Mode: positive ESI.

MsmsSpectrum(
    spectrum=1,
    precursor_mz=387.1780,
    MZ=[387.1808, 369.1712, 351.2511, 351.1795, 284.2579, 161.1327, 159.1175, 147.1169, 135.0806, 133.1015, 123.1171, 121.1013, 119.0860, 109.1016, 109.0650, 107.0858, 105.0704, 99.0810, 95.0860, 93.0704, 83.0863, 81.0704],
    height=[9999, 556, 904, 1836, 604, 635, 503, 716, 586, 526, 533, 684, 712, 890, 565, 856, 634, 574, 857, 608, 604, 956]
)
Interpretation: Small ions: 161.1327 C12H17+, 159.1175 C12H15+, 147.1169 C11H15+, 135.0806 C9H11O+, 133.1015 C10H13+, 123.1171 C9H15+, 121.1013 C9H13+, 119.0860 C9H11+, 109.1016 C8H13+, 109.0650 C7H9O+, 107.0858 C8H11+, 105.0704 C8H9+, 99.0810 C6H11O+, 95.0860 C7H11+, 93.0704 C7H9+, 83.0863 C6H11+, 81.0704 C6H9+. Formula: undetermined. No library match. Retention 406 s.

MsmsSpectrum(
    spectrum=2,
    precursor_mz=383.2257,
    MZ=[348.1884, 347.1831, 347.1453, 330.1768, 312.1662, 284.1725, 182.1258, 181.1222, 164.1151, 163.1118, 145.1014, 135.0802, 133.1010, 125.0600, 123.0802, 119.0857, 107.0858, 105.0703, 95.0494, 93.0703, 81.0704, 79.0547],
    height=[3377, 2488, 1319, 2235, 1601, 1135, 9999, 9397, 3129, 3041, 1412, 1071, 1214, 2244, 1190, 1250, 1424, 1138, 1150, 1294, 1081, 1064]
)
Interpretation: Tentative composition C20H32NO6+. The selected precursor is its M+1 isotope peak. Retention 422 s.

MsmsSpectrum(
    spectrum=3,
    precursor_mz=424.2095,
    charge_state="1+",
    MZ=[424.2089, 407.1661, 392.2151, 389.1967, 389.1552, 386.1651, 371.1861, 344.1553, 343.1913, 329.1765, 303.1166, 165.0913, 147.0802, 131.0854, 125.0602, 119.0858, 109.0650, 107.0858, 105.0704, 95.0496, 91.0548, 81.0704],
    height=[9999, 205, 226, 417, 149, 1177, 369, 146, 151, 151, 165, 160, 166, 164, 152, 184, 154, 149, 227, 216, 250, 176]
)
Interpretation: The ion is C23H31NNaO5+. This ion alone may not settle the call. Retention 455 s.
Peaks: m/z 81.0704 C6H9+ | m/z 91.0548 C7H7+ | m/z 95.0496 C6H7O+ | m/z 105.0704 C8H9+ | m/z 107.0858 C8H11+ | m/z 109.0650 C7H9O+ | m/z 119.0858 C9H11+ | m/z 125.0602 C7H9O2+ | m/z 131.0854 C10H11+ | m/z 147.0802 C10H11O+ | m/z 165.0913 C10H13O2+ | m/z 329.1765 C20H25O4+ (C3H6NNaO lost) | m/z 343.1913 C21H27O4+ (C2H4NNaO lost) | m/z 371.1861 C22H27O5+ (CH4NNa lost) | m/z 424.2089 precursor

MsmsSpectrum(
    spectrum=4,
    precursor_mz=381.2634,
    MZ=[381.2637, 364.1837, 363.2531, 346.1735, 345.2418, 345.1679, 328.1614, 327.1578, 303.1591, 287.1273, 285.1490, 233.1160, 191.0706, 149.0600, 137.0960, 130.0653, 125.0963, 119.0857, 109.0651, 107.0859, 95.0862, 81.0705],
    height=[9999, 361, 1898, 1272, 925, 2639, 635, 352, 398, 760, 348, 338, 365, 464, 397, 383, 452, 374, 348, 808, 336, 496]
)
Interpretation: Ion C22H37O5+, likely [M+H]+ of C22H36O5; structure open. Retention 463 s.

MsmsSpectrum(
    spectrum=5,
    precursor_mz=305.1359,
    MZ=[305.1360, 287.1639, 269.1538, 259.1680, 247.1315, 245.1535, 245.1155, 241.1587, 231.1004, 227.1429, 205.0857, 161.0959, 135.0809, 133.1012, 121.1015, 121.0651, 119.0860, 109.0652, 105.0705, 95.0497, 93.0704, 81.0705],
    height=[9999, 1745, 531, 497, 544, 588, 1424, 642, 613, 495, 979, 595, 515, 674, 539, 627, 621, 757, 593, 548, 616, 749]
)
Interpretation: Ion C15H22NaO5+, likely [M+Na]+ of C15H22O5; structure open. Retention 470 s.
Peaks: m/z 81.0705 C6H9+ | m/z 93.0704 C7H9+ | m/z 95.0497 C6H7O+ | m/z 105.0705 C8H9+ | m/z 109.0652 C7H9O+ (C8H13NaO4 lost) | m/z 119.0860 C9H11+ (C6H11NaO5 lost) | m/z 121.0651 C8H9O+ (C7H13NaO4 lost) | m/z 121.1015 C9H13+ (C6H9NaO5 lost) | m/z 133.1012 C10H13+ (C5H9NaO5 lost) | m/z 135.0809 C9H11O+ (C6H11NaO4 lost) | m/z 161.0959 C11H13O+ (C4H9NaO4 lost) | m/z 205.0857 C12H13O3+ (C3H9NaO2 lost) | m/z 231.1004 C12H16NaO3+ (C3H6O2 lost) | m/z 245.1155 C13H18NaO3+ (C2H4O2 lost) | m/z 247.1315 C13H20NaO3+ (C2H2O2 lost) | m/z 305.1360 precursor

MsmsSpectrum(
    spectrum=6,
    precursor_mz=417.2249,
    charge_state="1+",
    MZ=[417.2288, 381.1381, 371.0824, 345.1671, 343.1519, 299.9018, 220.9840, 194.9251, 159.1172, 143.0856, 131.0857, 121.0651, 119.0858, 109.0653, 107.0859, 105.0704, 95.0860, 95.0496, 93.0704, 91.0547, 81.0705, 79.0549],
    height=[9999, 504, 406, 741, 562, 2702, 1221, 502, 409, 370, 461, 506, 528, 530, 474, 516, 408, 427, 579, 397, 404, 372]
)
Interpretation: Small ions: 159.1172 C12H15+, 143.0856 C11H11+, 131.0857 C10H11+, 121.0651 C8H9O+, 119.0858 C9H11+, 109.0653 C7H9O+, 107.0859 C8H11+, 105.0704 C8H9+, 95.0860 C7H11+, 95.0496 C6H7O+, 93.0704 C7H9+, 91.0547 C7H7+, 81.0705 C6H9+, 79.0549 C6H7+. Formula: undetermined. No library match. Retention 499 s.

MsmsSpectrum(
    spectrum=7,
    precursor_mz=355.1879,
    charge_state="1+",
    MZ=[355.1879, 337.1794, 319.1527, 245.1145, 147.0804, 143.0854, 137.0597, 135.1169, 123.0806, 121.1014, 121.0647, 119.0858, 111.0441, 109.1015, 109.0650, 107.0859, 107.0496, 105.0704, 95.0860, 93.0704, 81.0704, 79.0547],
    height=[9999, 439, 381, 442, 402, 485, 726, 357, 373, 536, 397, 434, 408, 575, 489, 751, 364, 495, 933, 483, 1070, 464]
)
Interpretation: Tentative composition C20H28NaO4+. Retention 511 s.
Peaks: m/z 79.0547 C6H7+ | m/z 81.0704 C6H9+ | m/z 93.0704 C7H9+ | m/z 95.0860 C7H11+ | m/z 105.0704 C8H9+ | m/z 107.0496 C7H7O+ | m/z 107.0859 C8H11+ | m/z 109.0650 C7H9O+ | m/z 109.1015 C8H13+ | m/z 111.0441 C6H7O2+ | m/z 119.0858 C9H11+ | m/z 121.0647 C8H9O+ | m/z 121.1014 C9H13+ | m/z 123.0806 C8H11O+ | m/z 135.1169 C10H15+ | m/z 137.0597 C8H9O2+ | m/z 143.0854 C11H11+ | m/z 147.0804 C10H11O+ | m/z 245.1145 C13H18NaO3+ (C7H10O lost) | m/z 355.1879 precursor

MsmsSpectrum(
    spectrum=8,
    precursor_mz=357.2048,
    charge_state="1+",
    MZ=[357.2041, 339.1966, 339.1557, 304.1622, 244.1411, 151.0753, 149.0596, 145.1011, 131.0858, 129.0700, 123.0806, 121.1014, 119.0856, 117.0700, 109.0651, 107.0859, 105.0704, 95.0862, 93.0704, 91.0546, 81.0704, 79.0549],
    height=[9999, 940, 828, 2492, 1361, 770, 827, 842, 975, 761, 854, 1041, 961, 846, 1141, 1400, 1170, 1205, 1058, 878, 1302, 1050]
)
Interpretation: Small ions: 145.1011 C11H13+, 131.0858 C10H11+, 129.0700 C10H9+, 123.0806 C8H11O+, 121.1014 C9H13+, 119.0856 C9H11+, 117.0700 C9H9+, 109.0651 C7H9O+, 107.0859 C8H11+, 105.0704 C8H9+, 95.0862 C7H11+, 93.0704 C7H9+, 91.0546 C7H7+, 81.0704 C6H9+, 79.0549 C6H7+. Commonly read as 91.0546 (benzyl or tropylium), though other structures fit. Formula: undetermined. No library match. Retention 520 s.

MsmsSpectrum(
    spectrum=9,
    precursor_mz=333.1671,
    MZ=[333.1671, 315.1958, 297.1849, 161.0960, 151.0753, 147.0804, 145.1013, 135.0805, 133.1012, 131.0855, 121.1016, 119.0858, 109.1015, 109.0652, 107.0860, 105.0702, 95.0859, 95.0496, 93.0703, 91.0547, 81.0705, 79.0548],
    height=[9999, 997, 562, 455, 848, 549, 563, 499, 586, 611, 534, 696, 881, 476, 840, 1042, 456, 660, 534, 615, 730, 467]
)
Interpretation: Small ions: 145.1013 C11H13+, 135.0805 C9H11O+, 133.1012 C10H13+, 131.0855 C10H11+, 121.1016 C9H13+, 119.0858 C9H11+, 109.1015 C8H13+, 109.0652 C7H9O+, 107.0860 C8H11+, 105.0702 C8H9+, 95.0859 C7H11+, 95.0496 C6H7O+, 93.0703 C7H9+, 91.0547 C7H7+, 81.0705 C6H9+, 79.0548 C6H7+. Commonly read as 91.0547 (benzyl or tropylium), though other structures fit. Formula: undetermined. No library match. Retention 532 s.

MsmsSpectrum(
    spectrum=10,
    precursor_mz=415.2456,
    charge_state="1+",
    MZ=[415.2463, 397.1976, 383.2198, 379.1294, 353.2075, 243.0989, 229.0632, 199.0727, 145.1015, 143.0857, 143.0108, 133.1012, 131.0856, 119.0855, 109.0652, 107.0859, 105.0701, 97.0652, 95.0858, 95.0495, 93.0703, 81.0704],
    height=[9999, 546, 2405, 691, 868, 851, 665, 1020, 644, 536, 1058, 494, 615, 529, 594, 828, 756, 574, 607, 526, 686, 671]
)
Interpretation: Ion C23H36NaO5+, likely [M+Na]+ of C23H36O5; structure open. Retention 539 s.
Peaks: m/z 81.0704 C6H9+ | m/z 93.0703 C7H9+ | m/z 95.0495 C6H7O+ | m/z 95.0858 C7H11+ | m/z 97.0652 C6H9O+ | m/z 105.0701 C8H9+ | m/z 107.0859 C8H11+ | m/z 109.0652 C7H9O+ | m/z 119.0855 C9H11+ | m/z 131.0856 C10H11+ | m/z 133.1012 C10H13+ | m/z 143.0108 C7H4NaO2+ | m/z 143.0857 C11H11+ | m/z 145.1015 C11H13+ | m/z 199.0727 C11H12NaO2+ | m/z 243.0989 C13H16NaO3+ (C10H20O2 lost) | m/z 383.2198 C22H32NaO4+ (CH4O lost) | m/z 415.2463 precursor

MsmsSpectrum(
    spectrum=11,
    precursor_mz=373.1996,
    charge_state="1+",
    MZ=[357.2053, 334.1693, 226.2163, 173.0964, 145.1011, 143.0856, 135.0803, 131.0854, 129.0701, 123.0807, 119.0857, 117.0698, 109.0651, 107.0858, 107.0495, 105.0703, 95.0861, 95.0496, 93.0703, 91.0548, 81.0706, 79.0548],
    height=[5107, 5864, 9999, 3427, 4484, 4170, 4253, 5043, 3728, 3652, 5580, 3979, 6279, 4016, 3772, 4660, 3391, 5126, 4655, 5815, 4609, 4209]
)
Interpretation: Tentative composition C22H29O5+. A better scan would help confirm this. Retention 546 s.
Peaks: m/z 79.0548 C6H7+ | m/z 81.0706 C6H9+ | m/z 91.0548 C7H7+ | m/z 93.0703 C7H9+ | m/z 95.0496 C6H7O+ | m/z 95.0861 C7H11+ | m/z 105.0703 C8H9+ | m/z 107.0495 C7H7O+ | m/z 107.0858 C8H11+ | m/z 109.0651 C7H9O+ | m/z 117.0698 C9H9+ | m/z 119.0857 C9H11+ | m/z 123.0807 C8H11O+ | m/z 129.0701 C10H9+ | m/z 131.0854 C10H11+ | m/z 135.0803 C9H11O+ | m/z 143.0856 C11H11+ | m/z 145.1011 C11H13+ | m/z 173.0964 C12H13O+

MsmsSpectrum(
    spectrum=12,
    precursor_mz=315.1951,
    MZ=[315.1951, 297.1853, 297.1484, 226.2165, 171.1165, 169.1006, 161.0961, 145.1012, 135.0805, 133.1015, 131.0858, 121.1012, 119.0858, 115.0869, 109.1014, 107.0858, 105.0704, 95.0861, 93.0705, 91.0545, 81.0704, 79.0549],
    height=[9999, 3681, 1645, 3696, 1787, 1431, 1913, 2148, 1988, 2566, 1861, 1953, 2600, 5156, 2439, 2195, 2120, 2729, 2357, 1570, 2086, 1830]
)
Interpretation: The ion is C20H27O3+. Retention 566 s.
Peaks: m/z 79.0549 C6H7+ | m/z 81.0704 C6H9+ | m/z 91.0545 C7H7+ | m/z 93.0705 C7H9+ | m/z 95.0861 C7H11+ | m/z 105.0704 C8H9+ | m/z 107.0858 C8H11+ | m/z 109.1014 C8H13+ | m/z 119.0858 C9H11+ (C11H16O3 lost) | m/z 121.1012 C9H13+ (C11H14O3 lost) | m/z 131.0858 C10H11+ (C10H16O3 lost) | m/z 133.1015 C10H13+ (C10H14O3 lost) | m/z 135.0805 C9H11O+ (C11H16O2 lost) | m/z 145.1012 C11H13+ (C9H14O3 lost) | m/z 161.0961 C11H13O+ (C9H14O2 lost) | m/z 169.1006 C13H13+ (C7H14O3 lost) | m/z 171.1165 C13H15+ (C7H12O3 lost) | m/z 297.1853 C20H25O2+ (H2O lost) | m/z 315.1951 precursor

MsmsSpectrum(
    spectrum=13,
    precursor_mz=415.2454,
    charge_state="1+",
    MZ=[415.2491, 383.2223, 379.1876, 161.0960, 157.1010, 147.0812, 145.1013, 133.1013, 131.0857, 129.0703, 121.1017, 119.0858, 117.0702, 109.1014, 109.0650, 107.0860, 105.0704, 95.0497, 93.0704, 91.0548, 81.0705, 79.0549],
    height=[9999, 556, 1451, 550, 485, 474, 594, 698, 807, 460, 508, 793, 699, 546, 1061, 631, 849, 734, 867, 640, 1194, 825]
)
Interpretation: Small ions: 157.1010 C12H13+, 145.1013 C11H13+, 133.1013 C10H13+, 131.0857 C10H11+, 129.0703 C10H9+, 121.1017 C9H13+, 119.0858 C9H11+, 117.0702 C9H9+, 109.1014 C8H13+, 109.0650 C7H9O+, 107.0860 C8H11+, 105.0704 C8H9+, 95.0497 C6H7O+, 93.0704 C7H9+, 91.0548 C7H7+, 81.0705 C6H9+, 79.0549 C6H7+. Commonly read as 91.0548 (benzyl or tropylium), though other structures fit. Formula: undetermined. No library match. Retention 572 s.

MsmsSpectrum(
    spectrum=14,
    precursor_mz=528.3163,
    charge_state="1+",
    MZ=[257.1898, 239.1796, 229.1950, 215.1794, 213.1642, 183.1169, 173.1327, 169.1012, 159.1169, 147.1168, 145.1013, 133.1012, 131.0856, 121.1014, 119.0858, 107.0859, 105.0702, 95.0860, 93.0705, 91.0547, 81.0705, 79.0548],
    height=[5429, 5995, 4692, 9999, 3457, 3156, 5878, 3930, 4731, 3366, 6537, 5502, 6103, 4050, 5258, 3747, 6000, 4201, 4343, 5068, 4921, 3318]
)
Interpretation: Tentative composition C27H46NO9+. Retention 588 s.
Peaks: m/z 79.0548 C6H7+ | m/z 81.0705 C6H9+ | m/z 91.0547 C7H7+ | m/z 93.0705 C7H9+ | m/z 95.0860 C7H11+ | m/z 105.0702 C8H9+ | m/z 107.0859 C8H11+ | m/z 119.0858 C9H11+ | m/z 121.1014 C9H13+ | m/z 131.0856 C10H11+ | m/z 133.1012 C10H13+ | m/z 145.1013 C11H13+ | m/z 147.1168 C11H15+ | m/z 159.1169 C12H15+ | m/z 169.1012 C13H13+ | m/z 173.1327 C13H17+ | m/z 183.1169 C14H15+ | m/z 213.1642 C16H21+ | m/z 215.1794 C16H23+ | m/z 229.1950 C17H25+ | m/z 239.1796 C18H23+ | m/z 257.1898 C18H25O+

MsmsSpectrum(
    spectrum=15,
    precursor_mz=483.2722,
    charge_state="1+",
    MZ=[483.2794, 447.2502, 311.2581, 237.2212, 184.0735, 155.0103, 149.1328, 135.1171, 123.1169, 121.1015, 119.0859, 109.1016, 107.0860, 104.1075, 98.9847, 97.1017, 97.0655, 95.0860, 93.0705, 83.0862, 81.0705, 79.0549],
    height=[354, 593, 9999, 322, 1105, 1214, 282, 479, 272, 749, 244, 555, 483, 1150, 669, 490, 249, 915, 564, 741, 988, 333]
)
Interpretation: Ion C22H44O9P+, likely [M+H]+ of C22H43O9P; structure open. Likely class: Glycerophospholipids. Retention 592 s.
Peaks: m/z 81.0705 C6H9+ | m/z 83.0862 C6H11+ | m/z 93.0705 C7H9+ | m/z 95.0860 C7H11+ | m/z 97.1017 C7H13+ | m/z 98.9847 H4O4P+ | m/z 107.0860 C8H11+ | m/z 109.1016 C8H13+ | m/z 121.1015 C9H13+ | m/z 135.1171 C10H15+ | m/z 155.0103 C3H8O5P+ | m/z 184.0735 C9H12O4+• | m/z 311.2581 C19H35O3+ (C3H9O6P lost) | m/z 447.2502 C22H40O7P+ (2 H2O lost)

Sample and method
Source given for the study: environmental samples
Acquired on: Q Exactive
This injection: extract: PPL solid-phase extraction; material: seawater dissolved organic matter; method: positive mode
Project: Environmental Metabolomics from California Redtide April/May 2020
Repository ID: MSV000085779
